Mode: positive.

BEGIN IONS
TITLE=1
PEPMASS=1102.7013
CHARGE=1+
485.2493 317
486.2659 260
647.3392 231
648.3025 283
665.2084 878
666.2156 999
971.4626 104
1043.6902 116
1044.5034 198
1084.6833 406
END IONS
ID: Tentatively Aureobasidin A, CCC(C)C1NC(=O)C2CCCN2C(=O)C(Cc2ccccc2)N(C)C(=O)C(Cc2ccccc2)NC(=O)C(C(C)C)N(C)C(=O)C(C(C)CC)OC(=O)C(C(C)(C)O)N(C)C(=O)C(CC(C)C)NC(=O)C(C(C)C)N(C)C1=O or a related isomer (C60H92N8O11, [M+H]+). The selected precursor is its M+1 isotope peak. Estimated probability 0.52. Retention time: 8.4 min. Energy setting: 35.

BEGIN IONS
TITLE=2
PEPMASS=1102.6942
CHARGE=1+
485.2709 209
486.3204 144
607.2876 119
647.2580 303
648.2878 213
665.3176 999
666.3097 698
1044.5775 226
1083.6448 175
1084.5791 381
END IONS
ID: Tentatively Aureobasidin A, CCC(C)C1NC(=O)C2CCCN2C(=O)C(Cc2ccccc2)N(C)C(=O)C(Cc2ccccc2)NC(=O)C(C(C)C)N(C)C(=O)C(C(C)CC)OC(=O)C(C(C)(C)O)N(C)C(=O)C(CC(C)C)NC(=O)C(C(C)C)N(C)C1=O or a related isomer (C60H92N8O11, [M+H]+). The selected precursor is its M+1 isotope peak. Estimated probability 0.52. Retention time: 8.4 min. Energy setting: 35.

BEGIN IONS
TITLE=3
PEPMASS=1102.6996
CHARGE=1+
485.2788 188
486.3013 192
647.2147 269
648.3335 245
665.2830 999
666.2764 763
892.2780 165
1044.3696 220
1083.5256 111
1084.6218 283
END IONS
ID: Tentatively Aureobasidin A, CCC(C)C1NC(=O)C2CCCN2C(=O)C(Cc2ccccc2)N(C)C(=O)C(Cc2ccccc2)NC(=O)C(C(C)C)N(C)C(=O)C(C(C)CC)OC(=O)C(C(C)(C)O)N(C)C(=O)C(CC(C)C)NC(=O)C(C(C)C)N(C)C1=O or a related isomer (C60H92N8O11, [M+H]+). The selected precursor is its M+1 isotope peak. Estimated probability 0.52. Retention time: 8.5 min. Energy setting: 35.

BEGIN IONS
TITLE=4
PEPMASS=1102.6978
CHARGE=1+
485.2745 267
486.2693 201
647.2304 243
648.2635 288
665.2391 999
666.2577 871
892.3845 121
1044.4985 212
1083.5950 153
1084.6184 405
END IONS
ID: Tentatively Aureobasidin A, CCC(C)C1NC(=O)C2CCCN2C(=O)C(Cc2ccccc2)N(C)C(=O)C(Cc2ccccc2)NC(=O)C(C(C)C)N(C)C(=O)C(C(C)CC)OC(=O)C(C(C)(C)O)N(C)C(=O)C(CC(C)C)NC(=O)C(C(C)C)N(C)C1=O or a related isomer (C60H92N8O11, [M+H]+). The selected precursor is its M+1 isotope peak. Estimated probability 0.52. Retention time: 8.5 min. Energy setting: 35.

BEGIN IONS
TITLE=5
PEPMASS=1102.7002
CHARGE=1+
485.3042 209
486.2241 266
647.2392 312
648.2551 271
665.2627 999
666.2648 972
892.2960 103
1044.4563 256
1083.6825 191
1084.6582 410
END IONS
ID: Tentatively Aureobasidin A, CCC(C)C1NC(=O)C2CCCN2C(=O)C(Cc2ccccc2)N(C)C(=O)C(Cc2ccccc2)NC(=O)C(C(C)C)N(C)C(=O)C(C(C)CC)OC(=O)C(C(C)(C)O)N(C)C(=O)C(CC(C)C)NC(=O)C(C(C)C)N(C)C1=O or a related isomer (C60H92N8O11, [M+H]+). The selected precursor is its M+1 isotope peak. Estimated probability 0.52. Retention time: 8.5 min. Energy setting: 35.

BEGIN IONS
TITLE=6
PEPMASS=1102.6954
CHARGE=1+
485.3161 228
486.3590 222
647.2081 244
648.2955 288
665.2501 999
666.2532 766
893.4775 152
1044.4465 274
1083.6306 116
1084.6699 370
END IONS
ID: Tentatively Aureobasidin A, CCC(C)C1NC(=O)C2CCCN2C(=O)C(Cc2ccccc2)N(C)C(=O)C(Cc2ccccc2)NC(=O)C(C(C)C)N(C)C(=O)C(C(C)CC)OC(=O)C(C(C)(C)O)N(C)C(=O)C(CC(C)C)NC(=O)C(C(C)C)N(C)C1=O or a related isomer (C60H92N8O11, [M+H]+). The selected precursor is its M+1 isotope peak. Estimated probability 0.52. Retention time: 8.6 min. Energy setting: 35.

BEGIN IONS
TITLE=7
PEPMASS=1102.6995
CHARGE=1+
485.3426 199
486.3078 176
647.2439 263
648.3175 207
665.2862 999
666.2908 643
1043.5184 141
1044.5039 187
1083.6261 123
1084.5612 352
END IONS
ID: Tentatively Aureobasidin A, CCC(C)C1NC(=O)C2CCCN2C(=O)C(Cc2ccccc2)N(C)C(=O)C(Cc2ccccc2)NC(=O)C(C(C)C)N(C)C(=O)C(C(C)CC)OC(=O)C(C(C)(C)O)N(C)C(=O)C(CC(C)C)NC(=O)C(C(C)C)N(C)C1=O or a related isomer (C60H92N8O11, [M+H]+). The selected precursor is its M+1 isotope peak. Estimated probability 0.52. Retention time: 8.6 min. Energy setting: 35.

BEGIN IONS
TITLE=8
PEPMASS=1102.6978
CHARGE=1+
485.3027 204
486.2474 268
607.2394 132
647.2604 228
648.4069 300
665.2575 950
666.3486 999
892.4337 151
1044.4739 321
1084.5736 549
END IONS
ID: Tentatively Aureobasidin A, CCC(C)C1NC(=O)C2CCCN2C(=O)C(Cc2ccccc2)N(C)C(=O)C(Cc2ccccc2)NC(=O)C(C(C)C)N(C)C(=O)C(C(C)CC)OC(=O)C(C(C)(C)O)N(C)C(=O)C(CC(C)C)NC(=O)C(C(C)C)N(C)C1=O or a related isomer (C60H92N8O11, [M+H]+). The selected precursor is its M+1 isotope peak. Estimated probability 0.52. Retention time: 8.7 min. Energy setting: 35.

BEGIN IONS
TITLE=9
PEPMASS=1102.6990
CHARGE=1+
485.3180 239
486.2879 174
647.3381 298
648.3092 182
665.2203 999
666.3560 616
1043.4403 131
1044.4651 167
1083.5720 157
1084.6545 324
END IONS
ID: Tentatively Aureobasidin A, CCC(C)C1NC(=O)C2CCCN2C(=O)C(Cc2ccccc2)N(C)C(=O)C(Cc2ccccc2)NC(=O)C(C(C)C)N(C)C(=O)C(C(C)CC)OC(=O)C(C(C)(C)O)N(C)C(=O)C(CC(C)C)NC(=O)C(C(C)C)N(C)C1=O or a related isomer (C60H92N8O11, [M+H]+). Likely class: Peptidomimetics. The selected precursor is its M+1 isotope peak. Estimated probability 0.51. Retention time: 8.7 min. Energy setting: 35.

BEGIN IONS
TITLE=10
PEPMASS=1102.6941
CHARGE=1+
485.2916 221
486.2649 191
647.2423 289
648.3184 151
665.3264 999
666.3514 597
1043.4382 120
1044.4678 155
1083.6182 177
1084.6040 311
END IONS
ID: Tentatively Aureobasidin A, CCC(C)C1NC(=O)C2CCCN2C(=O)C(Cc2ccccc2)N(C)C(=O)C(Cc2ccccc2)NC(=O)C(C(C)C)N(C)C(=O)C(C(C)CC)OC(=O)C(C(C)(C)O)N(C)C(=O)C(CC(C)C)NC(=O)C(C(C)C)N(C)C1=O or a related isomer (C60H92N8O11, [M+H]+). The selected precursor is its M+1 isotope peak. Estimated probability 0.52. Retention time: 8.9 min. Energy setting: 35.

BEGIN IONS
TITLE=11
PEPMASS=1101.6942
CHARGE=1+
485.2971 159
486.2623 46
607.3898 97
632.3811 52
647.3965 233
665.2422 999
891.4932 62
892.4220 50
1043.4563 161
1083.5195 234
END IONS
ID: Tentatively Aureobasidin A, CCC(C)C1NC(=O)C2CCCN2C(=O)C(Cc2ccccc2)N(C)C(=O)C(Cc2ccccc2)NC(=O)C(C(C)C)N(C)C(=O)C(C(C)CC)OC(=O)C(C(C)(C)O)N(C)C(=O)C(CC(C)C)NC(=O)C(C(C)C)N(C)C1=O or a related isomer (C60H92N8O11, [M+H]+). Estimated probability 0.56. Retention time: 8.9 min. Energy setting: 35.
Candidates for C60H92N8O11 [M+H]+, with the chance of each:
  0.56 Aureobasidin A, CCC(C)C1NC(=O)C2CCCN2C(=O)C(Cc2ccccc2)N(C)C(=O)C(Cc2ccccc2)NC(=O)C(C(C)C)N(C)C(=O)C(C(C)CC)OC(=O)C(C(C)(C)O)N(C)C(=O)C(CC(C)C)NC(=O)C(C(C)C)N(C)C1=O
  0.44 none of these
Peaks:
  665.2422 = C33H37N4O11+

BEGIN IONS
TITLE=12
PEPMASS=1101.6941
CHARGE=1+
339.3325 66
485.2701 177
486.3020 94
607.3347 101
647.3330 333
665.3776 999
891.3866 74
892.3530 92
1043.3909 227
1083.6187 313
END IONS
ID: Tentatively Aureobasidin A, CCC(C)C1NC(=O)C2CCCN2C(=O)C(Cc2ccccc2)N(C)C(=O)C(Cc2ccccc2)NC(=O)C(C(C)C)N(C)C(=O)C(C(C)CC)OC(=O)C(C(C)(C)O)N(C)C(=O)C(CC(C)C)NC(=O)C(C(C)C)N(C)C1=O or a related isomer (C60H92N8O11, [M+H]+). Estimated probability 0.56. Retention time: 8.9 min. Energy setting: 35.
Candidates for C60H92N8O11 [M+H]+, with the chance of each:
  0.56 Aureobasidin A, CCC(C)C1NC(=O)C2CCCN2C(=O)C(Cc2ccccc2)N(C)C(=O)C(Cc2ccccc2)NC(=O)C(C(C)C)N(C)C(=O)C(C(C)CC)OC(=O)C(C(C)(C)O)N(C)C(=O)C(CC(C)C)NC(=O)C(C(C)C)N(C)C1=O
  0.44 none of these

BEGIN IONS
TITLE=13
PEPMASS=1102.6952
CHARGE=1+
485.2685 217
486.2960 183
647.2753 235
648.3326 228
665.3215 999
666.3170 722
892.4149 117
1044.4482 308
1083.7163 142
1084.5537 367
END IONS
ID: Tentatively Aureobasidin A, CCC(C)C1NC(=O)C2CCCN2C(=O)C(Cc2ccccc2)N(C)C(=O)C(Cc2ccccc2)NC(=O)C(C(C)C)N(C)C(=O)C(C(C)CC)OC(=O)C(C(C)(C)O)N(C)C(=O)C(CC(C)C)NC(=O)C(C(C)C)N(C)C1=O or a related isomer (C60H92N8O11, [M+H]+). The selected precursor is its M+1 isotope peak. Estimated probability 0.52. Retention time: 9.0 min. Energy setting: 35.

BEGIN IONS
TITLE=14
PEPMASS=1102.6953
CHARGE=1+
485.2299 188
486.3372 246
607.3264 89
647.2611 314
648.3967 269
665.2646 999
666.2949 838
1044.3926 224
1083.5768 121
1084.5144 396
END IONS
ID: Tentatively Aureobasidin A, CCC(C)C1NC(=O)C2CCCN2C(=O)C(Cc2ccccc2)N(C)C(=O)C(Cc2ccccc2)NC(=O)C(C(C)C)N(C)C(=O)C(C(C)CC)OC(=O)C(C(C)(C)O)N(C)C(=O)C(CC(C)C)NC(=O)C(C(C)C)N(C)C1=O or a related isomer (C60H92N8O11, [M+H]+). The selected precursor is its M+1 isotope peak. Estimated probability 0.52. Retention time: 9.0 min. Energy setting: 35.

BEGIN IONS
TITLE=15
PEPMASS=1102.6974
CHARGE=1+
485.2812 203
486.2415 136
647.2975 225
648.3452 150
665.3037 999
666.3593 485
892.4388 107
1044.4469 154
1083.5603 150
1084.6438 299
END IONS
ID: Tentatively Aureobasidin A, CCC(C)C1NC(=O)C2CCCN2C(=O)C(Cc2ccccc2)N(C)C(=O)C(Cc2ccccc2)NC(=O)C(C(C)C)N(C)C(=O)C(C(C)CC)OC(=O)C(C(C)(C)O)N(C)C(=O)C(CC(C)C)NC(=O)C(C(C)C)N(C)C1=O or a related isomer (C60H92N8O11, [M+H]+). The selected precursor is its M+1 isotope peak. Estimated probability 0.52. Retention time: 9.0 min. Energy setting: 35.

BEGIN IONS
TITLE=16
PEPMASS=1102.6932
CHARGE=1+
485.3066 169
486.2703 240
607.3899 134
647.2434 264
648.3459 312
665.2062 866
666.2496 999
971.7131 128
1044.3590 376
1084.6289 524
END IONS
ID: Tentatively Aureobasidin A, CCC(C)C1NC(=O)C2CCCN2C(=O)C(Cc2ccccc2)N(C)C(=O)C(Cc2ccccc2)NC(=O)C(C(C)C)N(C)C(=O)C(C(C)CC)OC(=O)C(C(C)(C)O)N(C)C(=O)C(CC(C)C)NC(=O)C(C(C)C)N(C)C1=O or a related isomer (C60H92N8O11, [M+H]+). The selected precursor is its M+1 isotope peak. Estimated probability 0.52. Retention time: 9.1 min. Energy setting: 35.

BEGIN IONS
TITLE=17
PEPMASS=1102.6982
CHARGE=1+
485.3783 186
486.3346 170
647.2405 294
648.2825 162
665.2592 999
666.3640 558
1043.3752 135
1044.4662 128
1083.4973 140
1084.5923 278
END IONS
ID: Tentatively Aureobasidin A, CCC(C)C1NC(=O)C2CCCN2C(=O)C(Cc2ccccc2)N(C)C(=O)C(Cc2ccccc2)NC(=O)C(C(C)C)N(C)C(=O)C(C(C)CC)OC(=O)C(C(C)(C)O)N(C)C(=O)C(CC(C)C)NC(=O)C(C(C)C)N(C)C1=O or a related isomer (C60H92N8O11, [M+H]+). The selected precursor is its M+1 isotope peak. Estimated probability 0.52. Retention time: 9.1 min. Energy setting: 35.

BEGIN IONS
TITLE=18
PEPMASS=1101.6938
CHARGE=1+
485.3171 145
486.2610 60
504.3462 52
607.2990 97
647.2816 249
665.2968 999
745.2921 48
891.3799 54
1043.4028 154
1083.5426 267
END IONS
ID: Tentatively Aureobasidin A, CCC(C)C1NC(=O)C2CCCN2C(=O)C(Cc2ccccc2)N(C)C(=O)C(Cc2ccccc2)NC(=O)C(C(C)C)N(C)C(=O)C(C(C)CC)OC(=O)C(C(C)(C)O)N(C)C(=O)C(CC(C)C)NC(=O)C(C(C)C)N(C)C1=O or a related isomer (C60H92N8O11, [M+H]+). Estimated probability 0.56. Retention time: 9.2 min. Energy setting: 35.
Candidates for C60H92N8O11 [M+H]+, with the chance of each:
  0.56 Aureobasidin A, CCC(C)C1NC(=O)C2CCCN2C(=O)C(Cc2ccccc2)N(C)C(=O)C(Cc2ccccc2)NC(=O)C(C(C)C)N(C)C(=O)C(C(C)CC)OC(=O)C(C(C)(C)O)N(C)C(=O)C(CC(C)C)NC(=O)C(C(C)C)N(C)C1=O
  0.10 CCC(C)C1OC(=O)C(C(C)(C)O)N(C)C(=O)C(CC(C)C)NC(=O)C(C(C)C)N(C)C(=O)C(CC(C)C)NC(=O)C2CCCN2C(=O)C(Cc2ccccc2)N(C)C(=O)C(Cc2ccccc2)NC(=O)C(C(C)C)N(C)C1=O
  0.04 CCC(C)C1NC(=O)C2CCCN2C(=O)C(Cc2ccccc2)N(C)C(=O)C(Cc2ccccc2)NC(=O)C(C(C)C)N(C)C(=O)C(C(C)CC)OC(=O)C(C(O)CC)N(C)C(=O)C(CC(C)C)NC(=O)C(C(C)C)N(C)C1=O
  0.30 none of these

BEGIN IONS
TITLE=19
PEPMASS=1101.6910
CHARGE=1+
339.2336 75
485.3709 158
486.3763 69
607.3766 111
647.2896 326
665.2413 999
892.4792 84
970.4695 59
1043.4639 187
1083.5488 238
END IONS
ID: Tentatively Aureobasidin A, CCC(C)C1NC(=O)C2CCCN2C(=O)C(Cc2ccccc2)N(C)C(=O)C(Cc2ccccc2)NC(=O)C(C(C)C)N(C)C(=O)C(C(C)CC)OC(=O)C(C(C)(C)O)N(C)C(=O)C(CC(C)C)NC(=O)C(C(C)C)N(C)C1=O or a related isomer (C60H92N8O11, [M+H]+). A better scan would help confirm this. Estimated probability 0.52. Retention time: 9.3 min. Energy setting: 35.
Candidates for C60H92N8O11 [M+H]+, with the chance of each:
  0.52 Aureobasidin A, CCC(C)C1NC(=O)C2CCCN2C(=O)C(Cc2ccccc2)N(C)C(=O)C(Cc2ccccc2)NC(=O)C(C(C)C)N(C)C(=O)C(C(C)CC)OC(=O)C(C(C)(C)O)N(C)C(=O)C(CC(C)C)NC(=O)C(C(C)C)N(C)C1=O
  0.08 CCC(C)C1OC(=O)C(C(C)(C)O)N(C)C(=O)C(CC(C)C)NC(=O)C(C(C)C)N(C)C(=O)C(CC(C)C)NC(=O)C2CCCN2C(=O)C(Cc2ccccc2)N(C)C(=O)C(Cc2ccccc2)NC(=O)C(C(C)C)N(C)C1=O
  0.03 CCC(C)C1NC(=O)C2CCCN2C(=O)C(Cc2ccccc2)N(C)C(=O)C(Cc2ccccc2)NC(=O)C(C(C)C)N(C)C(=O)C(C(C)CC)OC(=O)C(C(O)CC)N(C)C(=O)C(CC(C)C)NC(=O)C(C(C)C)N(C)C1=O
  0.37 none of these
Peaks:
  665.2413 = C33H37N4O11+
  892.4792 = C46H66N7O11+

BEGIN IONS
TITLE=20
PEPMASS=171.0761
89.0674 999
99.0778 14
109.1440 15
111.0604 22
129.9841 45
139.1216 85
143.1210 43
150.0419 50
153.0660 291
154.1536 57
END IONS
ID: Best ion formula, uncertain: C7H11N2O3+. This spectrum alone may not be enough to confirm it. Some main peaks are unassigned, so the spectrum may be mixed. Retention time: 9.4 min. Energy setting: 35.

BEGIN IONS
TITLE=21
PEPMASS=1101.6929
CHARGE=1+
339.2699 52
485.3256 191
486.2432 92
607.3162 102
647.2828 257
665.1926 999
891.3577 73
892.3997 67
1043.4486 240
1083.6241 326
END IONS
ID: Tentatively Aureobasidin A, CCC(C)C1NC(=O)C2CCCN2C(=O)C(Cc2ccccc2)N(C)C(=O)C(Cc2ccccc2)NC(=O)C(C(C)C)N(C)C(=O)C(C(C)CC)OC(=O)C(C(C)(C)O)N(C)C(=O)C(CC(C)C)NC(=O)C(C(C)C)N(C)C1=O or a related isomer (C60H92N8O11, [M+H]+). Likely class: Peptidomimetics. A better scan would help confirm this. Estimated probability 0.52. Retention time: 9.4 min. Energy setting: 35.
Candidates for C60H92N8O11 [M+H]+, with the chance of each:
  0.52 Aureobasidin A, CCC(C)C1NC(=O)C2CCCN2C(=O)C(Cc2ccccc2)N(C)C(=O)C(Cc2ccccc2)NC(=O)C(C(C)C)N(C)C(=O)C(C(C)CC)OC(=O)C(C(C)(C)O)N(C)C(=O)C(CC(C)C)NC(=O)C(C(C)C)N(C)C1=O
  0.11 CCC(C)C1OC(=O)C(C(C)(C)O)N(C)C(=O)C(CC(C)C)NC(=O)C(C(C)C)N(C)C(=O)C(CC(C)C)NC(=O)C2CCCN2C(=O)C(Cc2ccccc2)N(C)C(=O)C(Cc2ccccc2)NC(=O)C(C(C)C)N(C)C1=O
  0.06 CCC(C)C1N=C(O)C2CCCN2C(=O)C(C(O)c2ccccc2)N(C)C(=O)C(Cc2ccccc2)N=C(O)C(C(C)C)N(C)C(=O)C(C(C)CC)OC(=O)C(C(C)C)N(C)C(=O)C(CC(C)C)N=C(O)C(C(C)C)N(C)C1=O
  0.05 CCC(C)C1NC(=O)C2CCCN2C(=O)C(Cc2ccccc2)N(C)C(=O)C(Cc2ccccc2)NC(=O)C(C(C)C)N(C)C(=O)C(C(C)CC)OC(=O)C(C(C)CO)N(C)C(=O)C(CC(C)C)NC(=O)C(C(C)C)N(C)C1=O
  0.05 CCC(C)C1NC(=O)C2CCCN2C(=O)C(Cc2ccccc2)N(C)C(=O)C(Cc2ccccc2)NC(=O)C(C(C)C)N(C)C(=O)C(C(C)CC)OC(=O)C(C(O)CC)N(C)C(=O)C(CC(C)C)NC(=O)C(C(C)C)N(C)C1=O
  0.21 none of these
Peaks:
  665.1926 = C29H29N8O11+

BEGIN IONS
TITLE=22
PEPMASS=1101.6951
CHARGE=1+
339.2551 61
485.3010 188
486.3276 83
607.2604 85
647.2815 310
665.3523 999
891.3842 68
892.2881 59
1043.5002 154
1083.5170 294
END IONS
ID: Tentatively Aureobasidin A, CCC(C)C1NC(=O)C2CCCN2C(=O)C(Cc2ccccc2)N(C)C(=O)C(Cc2ccccc2)NC(=O)C(C(C)C)N(C)C(=O)C(C(C)CC)OC(=O)C(C(C)(C)O)N(C)C(=O)C(CC(C)C)NC(=O)C(C(C)C)N(C)C1=O or a related isomer (C60H92N8O11, [M+H]+). Likely class: Peptidomimetics. A better scan would help confirm this. Estimated probability 0.52. Retention time: 9.4 min. Energy setting: 35.
Candidates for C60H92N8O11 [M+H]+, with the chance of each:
  0.52 Aureobasidin A, CCC(C)C1NC(=O)C2CCCN2C(=O)C(Cc2ccccc2)N(C)C(=O)C(Cc2ccccc2)NC(=O)C(C(C)C)N(C)C(=O)C(C(C)CC)OC(=O)C(C(C)(C)O)N(C)C(=O)C(CC(C)C)NC(=O)C(C(C)C)N(C)C1=O
  0.11 CCC(C)C1OC(=O)C(C(C)(C)O)N(C)C(=O)C(CC(C)C)NC(=O)C(C(C)C)N(C)C(=O)C(CC(C)C)NC(=O)C2CCCN2C(=O)C(Cc2ccccc2)N(C)C(=O)C(Cc2ccccc2)NC(=O)C(C(C)C)N(C)C1=O
  0.06 CCC(C)C1N=C(O)C2CCCN2C(=O)C(C(O)c2ccccc2)N(C)C(=O)C(Cc2ccccc2)N=C(O)C(C(C)C)N(C)C(=O)C(C(C)CC)OC(=O)C(C(C)C)N(C)C(=O)C(CC(C)C)N=C(O)C(C(C)C)N(C)C1=O
  0.05 CCC(C)C1NC(=O)C2CCCN2C(=O)C(Cc2ccccc2)N(C)C(=O)C(Cc2ccccc2)NC(=O)C(C(C)C)N(C)C(=O)C(C(C)CC)OC(=O)C(C(C)CO)N(C)C(=O)C(CC(C)C)NC(=O)C(C(C)C)N(C)C1=O
  0.05 CCC(C)C1NC(=O)C2CCCN2C(=O)C(Cc2ccccc2)N(C)C(=O)C(Cc2ccccc2)NC(=O)C(C(C)C)N(C)C(=O)C(C(C)CC)OC(=O)C(C(O)CC)N(C)C(=O)C(CC(C)C)NC(=O)C(C(C)C)N(C)C1=O
  0.21 none of these

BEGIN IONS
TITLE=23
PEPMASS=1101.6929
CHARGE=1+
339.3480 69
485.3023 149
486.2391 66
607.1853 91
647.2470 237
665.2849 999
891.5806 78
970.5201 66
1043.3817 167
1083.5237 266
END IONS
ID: Tentatively Aureobasidin A, CCC(C)C1NC(=O)C2CCCN2C(=O)C(Cc2ccccc2)N(C)C(=O)C(Cc2ccccc2)NC(=O)C(C(C)C)N(C)C(=O)C(C(C)CC)OC(=O)C(C(C)(C)O)N(C)C(=O)C(CC(C)C)NC(=O)C(C(C)C)N(C)C1=O or a related isomer (C60H92N8O11, [M+H]+). Likely class: Peptidomimetics. A better scan would help confirm this. Estimated probability 0.52. Retention time: 9.5 min. Energy setting: 35.
Candidates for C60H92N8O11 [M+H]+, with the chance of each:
  0.52 Aureobasidin A, CCC(C)C1NC(=O)C2CCCN2C(=O)C(Cc2ccccc2)N(C)C(=O)C(Cc2ccccc2)NC(=O)C(C(C)C)N(C)C(=O)C(C(C)CC)OC(=O)C(C(C)(C)O)N(C)C(=O)C(CC(C)C)NC(=O)C(C(C)C)N(C)C1=O
  0.11 CCC(C)C1OC(=O)C(C(C)(C)O)N(C)C(=O)C(CC(C)C)NC(=O)C(C(C)C)N(C)C(=O)C(CC(C)C)NC(=O)C2CCCN2C(=O)C(Cc2ccccc2)N(C)C(=O)C(Cc2ccccc2)NC(=O)C(C(C)C)N(C)C1=O
  0.06 CCC(C)C1N=C(O)C2CCCN2C(=O)C(C(O)c2ccccc2)N(C)C(=O)C(Cc2ccccc2)N=C(O)C(C(C)C)N(C)C(=O)C(C(C)CC)OC(=O)C(C(C)C)N(C)C(=O)C(CC(C)C)N=C(O)C(C(C)C)N(C)C1=O
  0.05 CCC(C)C1NC(=O)C2CCCN2C(=O)C(Cc2ccccc2)N(C)C(=O)C(Cc2ccccc2)NC(=O)C(C(C)C)N(C)C(=O)C(C(C)CC)OC(=O)C(C(C)CO)N(C)C(=O)C(CC(C)C)NC(=O)C(C(C)C)N(C)C1=O
  0.05 CCC(C)C1NC(=O)C2CCCN2C(=O)C(Cc2ccccc2)N(C)C(=O)C(Cc2ccccc2)NC(=O)C(C(C)C)N(C)C(=O)C(C(C)CC)OC(=O)C(C(O)CC)N(C)C(=O)C(CC(C)C)NC(=O)C(C(C)C)N(C)C1=O
  0.21 none of these
Peaks:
  339.3480 = C20H43N4+
  607.1853 = C27H27N8O9+

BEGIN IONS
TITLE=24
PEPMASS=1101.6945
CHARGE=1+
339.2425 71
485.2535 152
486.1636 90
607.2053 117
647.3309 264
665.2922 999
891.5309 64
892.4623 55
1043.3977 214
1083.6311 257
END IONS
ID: Tentatively Aureobasidin A, CCC(C)C1NC(=O)C2CCCN2C(=O)C(Cc2ccccc2)N(C)C(=O)C(Cc2ccccc2)NC(=O)C(C(C)C)N(C)C(=O)C(C(C)CC)OC(=O)C(C(C)(C)O)N(C)C(=O)C(CC(C)C)NC(=O)C(C(C)C)N(C)C1=O or a related isomer (C60H92N8O11, [M+H]+). Likely class: Peptidomimetics. A better scan would help confirm this. Estimated probability 0.52. Retention time: 9.5 min. Energy setting: 35.
Candidates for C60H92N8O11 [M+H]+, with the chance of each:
  0.52 Aureobasidin A, CCC(C)C1NC(=O)C2CCCN2C(=O)C(Cc2ccccc2)N(C)C(=O)C(Cc2ccccc2)NC(=O)C(C(C)C)N(C)C(=O)C(C(C)CC)OC(=O)C(C(C)(C)O)N(C)C(=O)C(CC(C)C)NC(=O)C(C(C)C)N(C)C1=O
  0.11 CCC(C)C1OC(=O)C(C(C)(C)O)N(C)C(=O)C(CC(C)C)NC(=O)C(C(C)C)N(C)C(=O)C(CC(C)C)NC(=O)C2CCCN2C(=O)C(Cc2ccccc2)N(C)C(=O)C(Cc2ccccc2)NC(=O)C(C(C)C)N(C)C1=O
  0.06 CCC(C)C1N=C(O)C2CCCN2C(=O)C(C(O)c2ccccc2)N(C)C(=O)C(Cc2ccccc2)N=C(O)C(C(C)C)N(C)C(=O)C(C(C)CC)OC(=O)C(C(C)C)N(C)C(=O)C(CC(C)C)N=C(O)C(C(C)C)N(C)C1=O
  0.05 CCC(C)C1NC(=O)C2CCCN2C(=O)C(Cc2ccccc2)N(C)C(=O)C(Cc2ccccc2)NC(=O)C(C(C)C)N(C)C(=O)C(C(C)CC)OC(=O)C(C(C)CO)N(C)C(=O)C(CC(C)C)NC(=O)C(C(C)C)N(C)C1=O
  0.05 CCC(C)C1NC(=O)C2CCCN2C(=O)C(Cc2ccccc2)N(C)C(=O)C(Cc2ccccc2)NC(=O)C(C(C)C)N(C)C(=O)C(C(C)CC)OC(=O)C(C(O)CC)N(C)C(=O)C(CC(C)C)NC(=O)C(C(C)C)N(C)C1=O
  0.21 none of these
Peaks:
  339.2425 = C22H31N2O+

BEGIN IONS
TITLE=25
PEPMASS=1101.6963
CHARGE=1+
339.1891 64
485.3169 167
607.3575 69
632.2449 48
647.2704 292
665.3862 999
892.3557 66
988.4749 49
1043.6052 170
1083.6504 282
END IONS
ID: Tentatively Aureobasidin A, CCC(C)C1NC(=O)C2CCCN2C(=O)C(Cc2ccccc2)N(C)C(=O)C(Cc2ccccc2)NC(=O)C(C(C)C)N(C)C(=O)C(C(C)CC)OC(=O)C(C(C)(C)O)N(C)C(=O)C(CC(C)C)NC(=O)C(C(C)C)N(C)C1=O or a related isomer (C60H92N8O11, [M+H]+). Likely class: Peptidomimetics. Estimated probability 0.56. Retention time: 9.6 min. Energy setting: 35.
Candidates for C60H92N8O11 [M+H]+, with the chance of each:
  0.56 Aureobasidin A, CCC(C)C1NC(=O)C2CCCN2C(=O)C(Cc2ccccc2)N(C)C(=O)C(Cc2ccccc2)NC(=O)C(C(C)C)N(C)C(=O)C(C(C)CC)OC(=O)C(C(C)(C)O)N(C)C(=O)C(CC(C)C)NC(=O)C(C(C)C)N(C)C1=O
  0.12 CCC(C)C1OC(=O)C(C(C)(C)O)N(C)C(=O)C(CC(C)C)NC(=O)C(C(C)C)N(C)C(=O)C(CC(C)C)NC(=O)C2CCCN2C(=O)C(Cc2ccccc2)N(C)C(=O)C(Cc2ccccc2)NC(=O)C(C(C)C)N(C)C1=O
  0.07 CCC(C)C1N=C(O)C2CCCN2C(=O)C(C(O)c2ccccc2)N(C)C(=O)C(Cc2ccccc2)N=C(O)C(C(C)C)N(C)C(=O)C(C(C)CC)OC(=O)C(C(C)C)N(C)C(=O)C(CC(C)C)N=C(O)C(C(C)C)N(C)C1=O
  0.06 CCC(C)C1NC(=O)C2CCCN2C(=O)C(Cc2ccccc2)N(C)C(=O)C(Cc2ccccc2)NC(=O)C(C(C)C)N(C)C(=O)C(C(C)CC)OC(=O)C(C(C)CO)N(C)C(=O)C(CC(C)C)NC(=O)C(C(C)C)N(C)C1=O
  0.06 CCC(C)C1NC(=O)C2CCCN2C(=O)C(Cc2ccccc2)N(C)C(=O)C(Cc2ccccc2)NC(=O)C(C(C)C)N(C)C(=O)C(C(C)CC)OC(=O)C(C(O)CC)N(C)C(=O)C(CC(C)C)NC(=O)C(C(C)C)N(C)C1=O
  0.13 none of these

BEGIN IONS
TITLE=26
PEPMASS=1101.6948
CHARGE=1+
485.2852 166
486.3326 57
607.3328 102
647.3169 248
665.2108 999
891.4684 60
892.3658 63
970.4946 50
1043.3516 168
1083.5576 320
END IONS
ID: Tentatively Aureobasidin A, CCC(C)C1NC(=O)C2CCCN2C(=O)C(Cc2ccccc2)N(C)C(=O)C(Cc2ccccc2)NC(=O)C(C(C)C)N(C)C(=O)C(C(C)CC)OC(=O)C(C(C)(C)O)N(C)C(=O)C(CC(C)C)NC(=O)C(C(C)C)N(C)C1=O or a related isomer (C60H92N8O11, [M+H]+). Likely class: Peptidomimetics. A better scan would help confirm this. Estimated probability 0.52. Retention time: 9.6 min. Energy setting: 35.
Candidates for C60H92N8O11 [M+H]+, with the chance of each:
  0.52 Aureobasidin A, CCC(C)C1NC(=O)C2CCCN2C(=O)C(Cc2ccccc2)N(C)C(=O)C(Cc2ccccc2)NC(=O)C(C(C)C)N(C)C(=O)C(C(C)CC)OC(=O)C(C(C)(C)O)N(C)C(=O)C(CC(C)C)NC(=O)C(C(C)C)N(C)C1=O
  0.11 CCC(C)C1OC(=O)C(C(C)(C)O)N(C)C(=O)C(CC(C)C)NC(=O)C(C(C)C)N(C)C(=O)C(CC(C)C)NC(=O)C2CCCN2C(=O)C(Cc2ccccc2)N(C)C(=O)C(Cc2ccccc2)NC(=O)C(C(C)C)N(C)C1=O
  0.06 CCC(C)C1N=C(O)C2CCCN2C(=O)C(C(O)c2ccccc2)N(C)C(=O)C(Cc2ccccc2)N=C(O)C(C(C)C)N(C)C(=O)C(C(C)CC)OC(=O)C(C(C)C)N(C)C(=O)C(CC(C)C)N=C(O)C(C(C)C)N(C)C1=O
  0.05 CCC(C)C1NC(=O)C2CCCN2C(=O)C(Cc2ccccc2)N(C)C(=O)C(Cc2ccccc2)NC(=O)C(C(C)C)N(C)C(=O)C(C(C)CC)OC(=O)C(C(C)CO)N(C)C(=O)C(CC(C)C)NC(=O)C(C(C)C)N(C)C1=O
  0.05 CCC(C)C1NC(=O)C2CCCN2C(=O)C(Cc2ccccc2)N(C)C(=O)C(Cc2ccccc2)NC(=O)C(C(C)C)N(C)C(=O)C(C(C)CC)OC(=O)C(C(O)CC)N(C)C(=O)C(CC(C)C)NC(=O)C(C(C)C)N(C)C1=O
  0.21 none of these
Peaks:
  891.4684 = C45H63N8O11+

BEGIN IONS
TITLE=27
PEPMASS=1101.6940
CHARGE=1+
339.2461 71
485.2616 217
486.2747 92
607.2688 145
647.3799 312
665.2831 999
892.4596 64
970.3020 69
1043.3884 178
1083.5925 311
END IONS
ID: Tentatively Aureobasidin A, CCC(C)C1NC(=O)C2CCCN2C(=O)C(Cc2ccccc2)N(C)C(=O)C(Cc2ccccc2)NC(=O)C(C(C)C)N(C)C(=O)C(C(C)CC)OC(=O)C(C(C)(C)O)N(C)C(=O)C(CC(C)C)NC(=O)C(C(C)C)N(C)C1=O or a related isomer (C60H92N8O11, [M+H]+). Likely class: Peptidomimetics. A better scan would help confirm this. Estimated probability 0.52. Retention time: 9.7 min. Energy setting: 35.
Candidates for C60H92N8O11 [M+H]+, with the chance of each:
  0.52 Aureobasidin A, CCC(C)C1NC(=O)C2CCCN2C(=O)C(Cc2ccccc2)N(C)C(=O)C(Cc2ccccc2)NC(=O)C(C(C)C)N(C)C(=O)C(C(C)CC)OC(=O)C(C(C)(C)O)N(C)C(=O)C(CC(C)C)NC(=O)C(C(C)C)N(C)C1=O
  0.11 CCC(C)C1OC(=O)C(C(C)(C)O)N(C)C(=O)C(CC(C)C)NC(=O)C(C(C)C)N(C)C(=O)C(CC(C)C)NC(=O)C2CCCN2C(=O)C(Cc2ccccc2)N(C)C(=O)C(Cc2ccccc2)NC(=O)C(C(C)C)N(C)C1=O
  0.06 CCC(C)C1N=C(O)C2CCCN2C(=O)C(C(O)c2ccccc2)N(C)C(=O)C(Cc2ccccc2)N=C(O)C(C(C)C)N(C)C(=O)C(C(C)CC)OC(=O)C(C(C)C)N(C)C(=O)C(CC(C)C)N=C(O)C(C(C)C)N(C)C1=O
  0.05 CCC(C)C1NC(=O)C2CCCN2C(=O)C(Cc2ccccc2)N(C)C(=O)C(Cc2ccccc2)NC(=O)C(C(C)C)N(C)C(=O)C(C(C)CC)OC(=O)C(C(C)CO)N(C)C(=O)C(CC(C)C)NC(=O)C(C(C)C)N(C)C1=O
  0.05 CCC(C)C1NC(=O)C2CCCN2C(=O)C(Cc2ccccc2)N(C)C(=O)C(Cc2ccccc2)NC(=O)C(C(C)C)N(C)C(=O)C(C(C)CC)OC(=O)C(C(O)CC)N(C)C(=O)C(CC(C)C)NC(=O)C(C(C)C)N(C)C1=O
  0.21 none of these

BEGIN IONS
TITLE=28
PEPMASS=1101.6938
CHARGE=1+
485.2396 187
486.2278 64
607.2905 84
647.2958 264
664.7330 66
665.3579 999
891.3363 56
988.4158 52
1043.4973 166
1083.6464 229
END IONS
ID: Tentatively Aureobasidin A, CCC(C)C1NC(=O)C2CCCN2C(=O)C(Cc2ccccc2)N(C)C(=O)C(Cc2ccccc2)NC(=O)C(C(C)C)N(C)C(=O)C(C(C)CC)OC(=O)C(C(C)(C)O)N(C)C(=O)C(CC(C)C)NC(=O)C(C(C)C)N(C)C1=O or a related isomer (C60H92N8O11, [M+H]+). Likely class: Peptidomimetics. A better scan would help confirm this. Estimated probability 0.52. Retention time: 9.7 min. Energy setting: 35.
Candidates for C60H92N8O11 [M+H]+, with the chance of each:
  0.52 Aureobasidin A, CCC(C)C1NC(=O)C2CCCN2C(=O)C(Cc2ccccc2)N(C)C(=O)C(Cc2ccccc2)NC(=O)C(C(C)C)N(C)C(=O)C(C(C)CC)OC(=O)C(C(C)(C)O)N(C)C(=O)C(CC(C)C)NC(=O)C(C(C)C)N(C)C1=O
  0.11 CCC(C)C1OC(=O)C(C(C)(C)O)N(C)C(=O)C(CC(C)C)NC(=O)C(C(C)C)N(C)C(=O)C(CC(C)C)NC(=O)C2CCCN2C(=O)C(Cc2ccccc2)N(C)C(=O)C(Cc2ccccc2)NC(=O)C(C(C)C)N(C)C1=O
  0.06 CCC(C)C1N=C(O)C2CCCN2C(=O)C(C(O)c2ccccc2)N(C)C(=O)C(Cc2ccccc2)N=C(O)C(C(C)C)N(C)C(=O)C(C(C)CC)OC(=O)C(C(C)C)N(C)C(=O)C(CC(C)C)N=C(O)C(C(C)C)N(C)C1=O
  0.05 CCC(C)C1NC(=O)C2CCCN2C(=O)C(Cc2ccccc2)N(C)C(=O)C(Cc2ccccc2)NC(=O)C(C(C)C)N(C)C(=O)C(C(C)CC)OC(=O)C(C(C)CO)N(C)C(=O)C(CC(C)C)NC(=O)C(C(C)C)N(C)C1=O
  0.05 CCC(C)C1NC(=O)C2CCCN2C(=O)C(Cc2ccccc2)N(C)C(=O)C(Cc2ccccc2)NC(=O)C(C(C)C)N(C)C(=O)C(C(C)CC)OC(=O)C(C(O)CC)N(C)C(=O)C(CC(C)C)NC(=O)C(C(C)C)N(C)C1=O
  0.21 none of these

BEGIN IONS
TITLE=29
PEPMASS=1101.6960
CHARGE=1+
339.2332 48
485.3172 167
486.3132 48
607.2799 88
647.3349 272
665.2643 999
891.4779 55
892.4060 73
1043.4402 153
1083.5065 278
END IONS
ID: Tentatively Aureobasidin A, CCC(C)C1NC(=O)C2CCCN2C(=O)C(Cc2ccccc2)N(C)C(=O)C(Cc2ccccc2)NC(=O)C(C(C)C)N(C)C(=O)C(C(C)CC)OC(=O)C(C(C)(C)O)N(C)C(=O)C(CC(C)C)NC(=O)C(C(C)C)N(C)C1=O or a related isomer (C60H92N8O11, [M+H]+). Estimated probability 0.56. Retention time: 9.8 min. Energy setting: 35.
Candidates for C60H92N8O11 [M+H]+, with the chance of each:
  0.56 Aureobasidin A, CCC(C)C1NC(=O)C2CCCN2C(=O)C(Cc2ccccc2)N(C)C(=O)C(Cc2ccccc2)NC(=O)C(C(C)C)N(C)C(=O)C(C(C)CC)OC(=O)C(C(C)(C)O)N(C)C(=O)C(CC(C)C)NC(=O)C(C(C)C)N(C)C1=O
  0.44 none of these
Peaks:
  891.4779 = C47H67N6O11+

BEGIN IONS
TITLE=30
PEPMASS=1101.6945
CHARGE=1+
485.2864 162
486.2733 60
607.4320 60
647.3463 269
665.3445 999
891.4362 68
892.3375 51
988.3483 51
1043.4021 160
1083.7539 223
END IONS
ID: Tentatively Aureobasidin A, CCC(C)C1NC(=O)C2CCCN2C(=O)C(Cc2ccccc2)N(C)C(=O)C(Cc2ccccc2)NC(=O)C(C(C)C)N(C)C(=O)C(C(C)CC)OC(=O)C(C(C)(C)O)N(C)C(=O)C(CC(C)C)NC(=O)C(C(C)C)N(C)C1=O or a related isomer (C60H92N8O11, [M+H]+). Estimated probability 0.56. Retention time: 9.8 min. Energy setting: 35.

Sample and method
Species named by the depositors: Brassica oleracea var. capitata
Mass spectrometer: LTQ-FT (Thermo Fisher Scientific)
Run details: tissue: leaf; cultivar: YR Tenkuu; organism: Brassica oleracea var. capitata
Data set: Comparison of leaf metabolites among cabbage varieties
